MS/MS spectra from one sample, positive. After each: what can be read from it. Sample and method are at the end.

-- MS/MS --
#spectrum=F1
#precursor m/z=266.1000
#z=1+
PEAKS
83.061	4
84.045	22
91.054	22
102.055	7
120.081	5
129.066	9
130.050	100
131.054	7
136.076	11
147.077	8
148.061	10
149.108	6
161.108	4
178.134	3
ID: C13H16NO5+; most likely C13H15NO5 as [M+H]+. No structure assigned. Estimated probability 0.78. Observed at 2.0 min.
Annotated peaks: 84.045 C4H6NO+; 91.054 C7H7+; 102.055 C4H8NO2+; 120.081 C8H10N+; 130.050 C5H8NO3+; 136.076 C8H10NO+; 148.061 C5H10NO4+

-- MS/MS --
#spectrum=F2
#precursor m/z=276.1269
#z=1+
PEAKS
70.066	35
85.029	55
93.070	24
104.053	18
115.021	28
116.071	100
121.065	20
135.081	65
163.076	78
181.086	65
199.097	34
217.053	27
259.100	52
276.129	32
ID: The ion is C12H22NO4S+. A better scan would help confirm this. Estimated probability 0.96. Observed at 2.1 min.
Annotated peaks: 85.029 C4H5O2+; 93.070 C7H9+; 115.021 C5H7OS+; 121.065 C8H9O+; 135.081 C9H11O+; 163.076 C10H11O2+; 181.086 C10H13O3+ (loss of C2H9NOS); 199.097 C10H15O4+ (loss of C2H7NS); 217.053 C9H13O4S+ (loss of C3H9N); 259.100 C12H19O4S+ (loss of NH3); 276.129 C12H22NO4S+ (precursor)

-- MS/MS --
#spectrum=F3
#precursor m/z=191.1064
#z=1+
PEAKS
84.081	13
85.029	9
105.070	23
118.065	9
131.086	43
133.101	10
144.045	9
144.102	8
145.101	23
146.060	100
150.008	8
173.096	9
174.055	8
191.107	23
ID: Precursor loses CH2O2 to 145.101, C2H4O2 to 131.086. By mass alone: 145.101 C11H13+, 133.101 C10H13+, 131.086 C10H11+, 118.065 C8H8N+, 105.070 C8H9+, 85.029 C4H5O2+, 84.081 C5H10N+. Observed at 2.1 min.

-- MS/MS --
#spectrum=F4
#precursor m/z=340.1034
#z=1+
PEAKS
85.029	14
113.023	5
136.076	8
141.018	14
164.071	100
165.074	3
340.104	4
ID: C15H18NO8+; most likely C15H17NO8 as [M+H]+. No structure assigned. Class: Organooxygen compounds. Estimated probability 0.76. Observed at 2.1 min.
Chance of each structure for C15H17NO8 [M+H]+: C=CC(=O)Nc1ccc(OC2OC(C(=O)O)C(O)C(O)C2O)cc1 5%; 6-Hydroxy-5-methoxyindole glucuronide, COc1cc2cc[nH]c2cc1OC1OC(C(=O)O)C(O)C(O)C1O 5%; 5-Hydroxy-6-methoxyindole glucuronide, COc1cc2[nH]ccc2cc1OC1OC(C(=O)O)C(O)C(O)C1O 4%; not listed 86%
Annotated peaks: 85.029 C4H5O2+; 113.023 C5H5O3+; 136.076 C8H10NO+; 141.018 C6H5O4+; 164.071 C9H10NO2+; 340.104 C15H18NO8+ (precursor)

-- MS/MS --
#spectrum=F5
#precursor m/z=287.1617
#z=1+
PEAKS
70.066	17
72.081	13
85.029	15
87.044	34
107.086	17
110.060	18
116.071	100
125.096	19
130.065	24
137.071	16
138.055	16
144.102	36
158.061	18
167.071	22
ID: Best ion formula, uncertain: C13H23N2O5+. A better scan would help confirm this. Estimated probability 0.63. Observed at 2.1 min.
Annotated peaks: 70.066 C4H8N+; 72.081 C4H10N+; 85.029 C4H5O2+; 87.044 C4H7O2+; 107.086 C8H11+; 110.060 C6H8NO+; 116.071 C5H10NO2+; 125.096 C8H13O+; 130.065 C9H8N+; 137.071 C7H9N2O+; 138.055 C7H8NO2+; 144.102 C7H14NO2+; 158.061 C10H8NO+; 167.071 C9H11O3+

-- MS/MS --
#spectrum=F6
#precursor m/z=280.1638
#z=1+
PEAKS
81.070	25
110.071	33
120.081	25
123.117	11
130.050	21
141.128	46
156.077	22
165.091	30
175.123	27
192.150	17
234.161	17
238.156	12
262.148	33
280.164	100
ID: By mass alone: 156.077 C6H10N3O2+, 141.128 C9H17O+, 130.050 C5H8NO3+, 123.117 C9H15+, 120.081 C8H10N+, 110.071 C5H8N3+, 81.070 C6H9+. Often a marker: 120.081 (phenylalanine immonium), 110.071 (histidine immonium); isomers are possible. Observed at 2.2 min.

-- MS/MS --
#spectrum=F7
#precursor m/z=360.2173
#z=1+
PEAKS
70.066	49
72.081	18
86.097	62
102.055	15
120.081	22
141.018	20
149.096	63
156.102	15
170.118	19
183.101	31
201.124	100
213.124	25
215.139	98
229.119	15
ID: By mass alone: 170.118 C9H16NO2+, 156.102 C8H14NO2+, 149.096 C10H13O+, 120.081 C8H10N+, 102.055 C4H8NO2+, 86.097 C5H12N+, 72.081 C4H10N+, 70.066 C4H8N+. Often a marker: 120.081 (phenylalanine immonium), 86.097 (leucine or isoleucine immonium), 70.066 (proline immonium); isomers are possible. Observed at 2.2 min.

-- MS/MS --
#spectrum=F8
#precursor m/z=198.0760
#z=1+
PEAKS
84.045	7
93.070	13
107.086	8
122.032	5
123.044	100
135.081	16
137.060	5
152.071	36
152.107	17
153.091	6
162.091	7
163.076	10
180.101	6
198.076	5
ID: C9H12NO4+; most likely C9H11NO4 as [M+H]+. No structure assigned. Estimated probability 0.83. Observed at 2.3 min.
Annotated peaks: 84.045 C4H6NO+; 93.070 C7H9+; 107.086 C8H11+ (loss of CHNO4); 123.044 C7H7O2+ (loss of C2H5NO2); 137.060 C8H9O2+ (loss of CH3NO2); 152.071 C8H10NO2+ (loss of CH2O2); 198.076 C9H12NO4+ (precursor)

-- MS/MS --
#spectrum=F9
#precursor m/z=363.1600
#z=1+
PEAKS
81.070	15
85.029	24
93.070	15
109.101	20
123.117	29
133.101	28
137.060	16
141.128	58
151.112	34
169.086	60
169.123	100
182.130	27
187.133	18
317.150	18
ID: By mass alone: 169.123 C10H17O2+, 151.112 C10H15O+, 141.128 C9H17O+, 133.101 C10H13+, 123.117 C9H15+, 109.101 C8H13+, 93.070 C7H9+, 85.029 C4H5O2+, 81.070 C6H9+. Observed at 2.3 min.

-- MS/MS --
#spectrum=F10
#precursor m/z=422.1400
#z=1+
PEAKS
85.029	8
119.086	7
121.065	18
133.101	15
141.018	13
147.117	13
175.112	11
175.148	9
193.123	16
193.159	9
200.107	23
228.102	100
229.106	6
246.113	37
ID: By mass alone: 147.117 C11H15+, 133.101 C10H13+, 121.065 C8H9O+, 119.086 C9H11+, 85.029 C4H5O2+. Formula candidates: C15H24N3O11+ 0.35; C19H24N3O6S+ 0.08. Observed at 2.3 min.

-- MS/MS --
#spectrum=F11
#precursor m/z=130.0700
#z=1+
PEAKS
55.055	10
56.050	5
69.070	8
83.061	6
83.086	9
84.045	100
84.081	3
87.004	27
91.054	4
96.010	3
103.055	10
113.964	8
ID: By mass alone: 83.086 C6H11+, 69.070 C5H9+, 56.050 C3H6N+, 55.055 C4H7+. Observed at 2.3 min.

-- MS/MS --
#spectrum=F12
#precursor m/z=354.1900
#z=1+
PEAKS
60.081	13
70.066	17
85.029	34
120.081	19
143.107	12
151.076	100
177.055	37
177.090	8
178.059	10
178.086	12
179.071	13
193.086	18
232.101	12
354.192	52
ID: C18H28NO6+; most likely C18H27NO6 as [M+H]+. No structure assigned. Estimated probability 0.81. Observed at 2.4 min.
Chance of each structure for C18H27NO6 [M+H]+: COc1ccc(CCC(=O)OC(CC(=O)[O-])C[N+](C)(C)C)cc1OC (in silico) 15%; not listed 85%
Annotated peaks: 60.081 C3H10N+; 70.066 C4H8N+; 85.029 C4H5O2+; 120.081 C8H10N+; 143.107 C8H15O2+; 151.076 C9H11O2+; 177.055 C10H9O3+; 178.086 C10H12NO2+; 179.071 C10H11O3+; 193.086 C11H13O3+; 354.192 C18H28NO6+ (precursor)

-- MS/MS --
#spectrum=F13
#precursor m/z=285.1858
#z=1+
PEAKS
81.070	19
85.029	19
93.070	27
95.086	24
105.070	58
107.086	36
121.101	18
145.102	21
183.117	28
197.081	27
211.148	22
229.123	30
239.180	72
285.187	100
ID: Precursor loses CH2O2 to 239.180, C4H8 to 229.123. By mass alone: 145.102 C11H13+, 121.101 C9H13+, 107.086 C8H11+, 105.070 C8H9+, 95.086 C7H11+, 93.070 C7H9+, 85.029 C4H5O2+, 81.070 C6H9+. Observed at 2.4 min.

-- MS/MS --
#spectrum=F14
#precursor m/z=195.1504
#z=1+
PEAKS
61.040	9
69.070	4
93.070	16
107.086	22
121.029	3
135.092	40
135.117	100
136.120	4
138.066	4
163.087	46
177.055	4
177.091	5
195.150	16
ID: The ion is C11H19N2O+. A better scan would help confirm this. Estimated probability 0.94. Observed at 2.5 min.
Annotated peaks: 93.070 C7H9+; 107.086 C8H11+ (loss of C3H8N2O); 135.092 C8H11N2+ (loss of C3H8O); 135.117 C10H15+ (loss of CH4N2O); 195.150 C11H19N2O+ (precursor)

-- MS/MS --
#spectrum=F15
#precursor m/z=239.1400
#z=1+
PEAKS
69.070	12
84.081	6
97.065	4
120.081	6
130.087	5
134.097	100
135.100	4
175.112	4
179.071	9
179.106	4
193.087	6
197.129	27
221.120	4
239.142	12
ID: C12H19N2O3+; most likely C12H18N2O3 as [M+H]+. No structure assigned. Class: Carboxylic acids and derivatives. A better scan would help confirm this. Estimated probability 0.90. Observed at 2.5 min.
Chance of each structure for C12H18N2O3 [M+H]+: CC(=O)NC(CCCCn1cccc1)C(=O)O (in silico) 16%; not listed 84%
Annotated peaks: 69.070 C5H9+; 84.081 C5H10N+; 120.081 C8H10N+; 130.087 C6H12NO2+; 134.097 C9H12N+; 179.071 C10H11O3+ (loss of C2H8N2); 193.087 C11H13O3+ (loss of CH6N2); 197.129 C10H17N2O2+ (loss of C2H2O); 239.142 C12H19N2O3+ (precursor)

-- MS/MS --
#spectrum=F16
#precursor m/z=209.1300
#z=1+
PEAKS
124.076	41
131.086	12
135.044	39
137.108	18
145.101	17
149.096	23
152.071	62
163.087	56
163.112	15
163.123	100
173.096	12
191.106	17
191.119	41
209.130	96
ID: Precursor loses H2O to 191.119, CH2O2 to 163.123. By mass alone: 163.123 C10H15N2+, 152.071 C8H10NO2+, 149.096 C10H13O+, 145.101 C11H13+, 137.108 C8H13N2+, 131.086 C10H11+, 124.076 C7H10NO+. Observed at 2.5 min.

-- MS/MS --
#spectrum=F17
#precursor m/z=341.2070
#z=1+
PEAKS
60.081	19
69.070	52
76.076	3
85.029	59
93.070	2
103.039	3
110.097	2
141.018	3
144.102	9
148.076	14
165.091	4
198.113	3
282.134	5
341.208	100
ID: Best ion formula, uncertain: C17H29N2O5+. A better scan would help confirm this. Estimated probability 0.72. Observed at 2.5 min.
Annotated peaks: 60.081 C3H10N+; 69.070 C5H9+; 76.076 C3H10NO+; 85.029 C4H5O2+; 103.039 C4H7O3+; 141.018 C6H5O4+; 144.102 C7H14NO2+; 148.076 C9H10NO+; 165.091 C10H13O2+; 198.113 C10H16NO3+; 282.134 C14H20NO5+ (loss of C3H9N); 341.208 C17H29N2O5+ (precursor)

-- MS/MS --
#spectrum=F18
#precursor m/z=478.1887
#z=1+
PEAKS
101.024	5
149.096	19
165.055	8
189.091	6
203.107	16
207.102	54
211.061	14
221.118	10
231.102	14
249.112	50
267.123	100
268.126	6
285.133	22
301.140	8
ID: By mass alone: 149.096 C10H13O+, 101.024 C4H5O3+. Formula candidates: C24H32NO7S+ 0.15. Observed at 2.6 min.

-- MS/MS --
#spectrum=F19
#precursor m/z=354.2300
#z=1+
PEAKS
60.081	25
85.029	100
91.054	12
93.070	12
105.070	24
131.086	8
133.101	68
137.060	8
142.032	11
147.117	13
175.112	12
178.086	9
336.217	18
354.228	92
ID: Tentatively the lipid CAR 12:3;O (C19H31NO5, [M+H]+). Estimated probability 0.54. Observed at 2.7 min.
Annotated peaks: 60.081 C3H10N+; 85.029 C4H5O2+; 91.054 C7H7+; 93.070 C7H9+; 105.070 C8H9+; 131.086 C10H11+; 133.101 C10H13+; 137.060 C8H9O2+; 147.117 C11H15+; 175.112 C12H15O+; 178.086 C10H12NO2+; 336.217 C19H30NO4+ (loss of H2O); 354.228 C19H32NO5+ (precursor)

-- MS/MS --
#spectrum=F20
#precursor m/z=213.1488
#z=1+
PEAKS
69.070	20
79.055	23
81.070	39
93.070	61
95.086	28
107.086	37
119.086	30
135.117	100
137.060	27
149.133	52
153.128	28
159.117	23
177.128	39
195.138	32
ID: The ion is C12H21O3+. A better scan would help confirm this. Estimated probability 0.98. Observed at 2.8 min.
Annotated peaks: 69.070 C5H9+; 79.055 C6H7+; 81.070 C6H9+; 93.070 C7H9+; 95.086 C7H11+; 107.086 C8H11+; 119.086 C9H11+ (loss of C3H10O3); 135.117 C10H15+ (loss of C2H6O3); 149.133 C11H17+ (loss of CH2O2 + H2O); 153.128 C10H17O+ (loss of C2H4O2); 159.117 C12H15+ (loss of 3 H2O); 177.128 C12H17O+ (loss of 2 H2O); 195.138 C12H19O2+ (loss of H2O)

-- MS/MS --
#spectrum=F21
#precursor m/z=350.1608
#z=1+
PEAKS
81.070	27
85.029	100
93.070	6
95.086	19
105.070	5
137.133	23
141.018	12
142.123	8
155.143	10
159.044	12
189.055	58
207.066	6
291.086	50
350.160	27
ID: Best ion formula, uncertain: C18H24NO6+. Estimated probability 0.75. Observed at 2.9 min.
Annotated peaks: 81.070 C6H9+; 85.029 C4H5O2+; 93.070 C7H9+; 95.086 C7H11+; 105.070 C8H9+; 137.133 C10H17+; 141.018 C6H5O4+; 142.123 C8H16NO+; 155.143 C10H19O+; 159.044 C10H7O2+; 189.055 C11H9O3+; 207.066 C11H11O4+; 291.086 C15H15O6+ (loss of C3H9N); 350.160 C18H24NO6+ (precursor)

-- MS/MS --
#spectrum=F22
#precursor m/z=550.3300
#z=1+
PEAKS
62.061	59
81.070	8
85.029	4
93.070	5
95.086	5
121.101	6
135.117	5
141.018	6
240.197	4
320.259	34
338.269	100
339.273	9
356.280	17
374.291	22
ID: By mass alone: 121.101 C9H13+, 81.070 C6H9+, 62.061 C2H8NO+. Observed at 2.9 min.

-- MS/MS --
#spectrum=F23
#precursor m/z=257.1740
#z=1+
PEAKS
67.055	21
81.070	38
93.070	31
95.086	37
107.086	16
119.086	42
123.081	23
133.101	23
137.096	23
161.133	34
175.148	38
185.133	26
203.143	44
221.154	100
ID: The ion is C14H25O4+. Estimated probability 1.00. Observed at 2.9 min.
Annotated peaks: 67.055 C5H7+; 81.070 C6H9+; 93.070 C7H9+; 95.086 C7H11+; 107.086 C8H11+; 119.086 C9H11+; 123.081 C8H11O+; 133.101 C10H13+; 137.096 C9H13O+; 161.133 C12H17+ (loss of C2H8O4); 175.148 C13H19+ (loss of CH6O4); 185.133 C14H17+ (loss of H8O4); 203.143 C14H19O+ (loss of 3 H2O); 221.154 C14H21O2+ (loss of 2 H2O)

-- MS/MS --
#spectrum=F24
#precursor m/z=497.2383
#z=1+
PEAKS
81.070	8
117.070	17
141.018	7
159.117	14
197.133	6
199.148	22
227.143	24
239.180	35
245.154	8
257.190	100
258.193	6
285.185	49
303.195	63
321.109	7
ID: C25H37O10+; most likely C25H36O10 as [M+H]+. No structure assigned. Estimated probability 0.87. Observed at 3.0 min.
Annotated peaks: 81.070 C6H9+; 117.070 C9H9+; 141.018 C6H5O4+; 159.117 C12H15+; 197.133 C15H17+; 199.148 C15H19+; 227.143 C16H19O+; 239.180 C18H23+; 245.154 C16H21O2+; 257.190 C18H25O+; 285.185 C19H25O2+; 303.195 C19H27O3+

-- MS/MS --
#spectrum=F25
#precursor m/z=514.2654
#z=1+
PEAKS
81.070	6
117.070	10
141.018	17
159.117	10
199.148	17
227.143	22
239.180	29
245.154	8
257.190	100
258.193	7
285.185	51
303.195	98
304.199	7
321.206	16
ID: Best ion formula, uncertain: C25H40NO10+. Another ion of the same compound would help confirm this. Estimated probability 0.89. Observed at 3.0 min.
Annotated peaks: 81.070 C6H9+; 117.070 C9H9+; 141.018 C6H5O4+; 159.117 C12H15+; 199.148 C15H19+; 227.143 C16H19O+; 239.180 C18H23+; 245.154 C16H21O2+; 257.190 C18H25O+; 285.185 C19H25O2+; 303.195 C19H27O3+; 321.206 C19H29O4+

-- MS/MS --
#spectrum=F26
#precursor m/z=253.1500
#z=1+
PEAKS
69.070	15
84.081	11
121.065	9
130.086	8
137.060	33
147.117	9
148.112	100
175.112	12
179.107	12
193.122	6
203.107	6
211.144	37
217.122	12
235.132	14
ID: By mass alone: 148.112 C10H14N+, 84.081 C5H10N+. Observed at 3.0 min.

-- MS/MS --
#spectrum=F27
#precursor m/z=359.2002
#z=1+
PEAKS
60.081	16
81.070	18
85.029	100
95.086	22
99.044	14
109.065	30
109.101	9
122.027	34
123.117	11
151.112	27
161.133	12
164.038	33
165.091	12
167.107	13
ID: Best ion formula, uncertain: C17H31N2O4S+. Estimated probability 0.53. Observed at 3.1 min.
Chance of each structure for C17H27NO4S [M+NH4]+: CC(=O)NC(CSC(CC=O)C1=C(C)CCCC1(C)C)C(=O)O (in silico) 10%; CCCCCC=CC=CC(CC=O)SCC(NC(C)=O)C(=O)O (in silico) 3%; not listed 87%
Annotated peaks: 60.081 C3H10N+; 81.070 C6H9+; 85.029 C4H5O2+; 95.086 C7H11+; 99.044 C5H7O2+; 109.065 C7H9O+; 109.101 C8H13+; 122.027 C3H8NO2S+; 123.117 C9H15+; 151.112 C10H15O+; 161.133 C12H17+; 164.038 C5H10NO3S+; 165.091 C10H13O2+; 167.107 C10H15O2+

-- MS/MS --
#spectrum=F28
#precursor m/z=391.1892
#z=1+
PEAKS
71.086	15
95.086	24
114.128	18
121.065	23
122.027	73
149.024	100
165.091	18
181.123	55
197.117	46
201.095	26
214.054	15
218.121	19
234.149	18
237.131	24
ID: By mass alone: 121.065 C8H9O+, 114.128 C7H16N+, 95.086 C7H11+, 71.086 C5H11+. Formula candidates: C17H31N2O6S+ 0.14. Observed at 3.2 min.

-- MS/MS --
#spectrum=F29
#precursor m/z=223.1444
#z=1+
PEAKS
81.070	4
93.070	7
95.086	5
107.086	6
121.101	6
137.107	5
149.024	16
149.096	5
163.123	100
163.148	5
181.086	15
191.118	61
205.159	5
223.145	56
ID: Best ion formula, uncertain: C12H19N2O2+. The call may need more than this one scan. Estimated probability 0.74. Observed at 3.3 min.
Annotated peaks: 81.070 C6H9+; 93.070 C7H9+; 95.086 C7H11+; 107.086 C8H11+; 121.101 C9H13+; 137.107 C8H13N2+ (loss of C4H6O2); 149.096 C10H13O+ (loss of C2H6N2O); 163.123 C10H15N2+ (loss of C2H4O2); 191.118 C11H15N2O+ (loss of CH4O); 223.145 C12H19N2O2+ (precursor)

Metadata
Organism or sample type: Homo sapiens
MS platform: Q Exactive
Run details: method: C18 positive ESI, Q Exactive; clinical group: healthy; material: urine; extract: methanol
Title: Amerindians UrbanizationGradient
